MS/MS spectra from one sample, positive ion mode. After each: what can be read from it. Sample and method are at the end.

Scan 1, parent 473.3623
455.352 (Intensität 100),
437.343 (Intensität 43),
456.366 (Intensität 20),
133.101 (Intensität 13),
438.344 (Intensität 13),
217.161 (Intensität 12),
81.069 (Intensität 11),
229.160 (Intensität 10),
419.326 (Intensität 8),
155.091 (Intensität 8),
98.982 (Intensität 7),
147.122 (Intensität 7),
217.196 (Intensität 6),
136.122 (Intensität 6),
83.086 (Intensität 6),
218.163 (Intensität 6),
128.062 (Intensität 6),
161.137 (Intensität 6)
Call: Likely formula C30H48O4 ([M+H]+, ion C30H49O4+). RT = 4.8 min.
Assigned peaks: 455.352 = C30H47O3+ (H2O lost); 133.101 = C10H13+; 83.086 = C6H11+; 81.069 = C6H9+

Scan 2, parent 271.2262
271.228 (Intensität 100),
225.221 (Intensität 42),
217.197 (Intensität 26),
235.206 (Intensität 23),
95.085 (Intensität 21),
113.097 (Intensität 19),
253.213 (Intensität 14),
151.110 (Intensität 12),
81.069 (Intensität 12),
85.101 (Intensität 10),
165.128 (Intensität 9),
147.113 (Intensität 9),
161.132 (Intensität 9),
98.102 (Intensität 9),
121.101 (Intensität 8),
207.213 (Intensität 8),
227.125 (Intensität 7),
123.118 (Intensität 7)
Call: Precursor loses CH2O2 to 225.221. Low-mass fragments fit 95.085 C7H11+, 85.101 C6H13+, 81.069 C6H9+. RT = 4.8 min

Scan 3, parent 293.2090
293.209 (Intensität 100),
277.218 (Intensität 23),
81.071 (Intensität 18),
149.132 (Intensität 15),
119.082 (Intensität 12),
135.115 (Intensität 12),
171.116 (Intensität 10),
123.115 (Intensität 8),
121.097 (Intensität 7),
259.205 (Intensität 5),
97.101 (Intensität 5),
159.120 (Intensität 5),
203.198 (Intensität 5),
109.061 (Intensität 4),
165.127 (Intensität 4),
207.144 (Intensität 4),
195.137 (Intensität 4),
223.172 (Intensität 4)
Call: Ion formula probably C16H30NaO3+. This ion alone may not settle the call. RT = 4.9 min

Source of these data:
Organism: Homo sapiens
MS platform: maXis
Method: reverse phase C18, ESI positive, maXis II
Extract: methanol-water (1:1)
Material: feces
Clinical group: liver cirrhosis
Project: twin study
Accession: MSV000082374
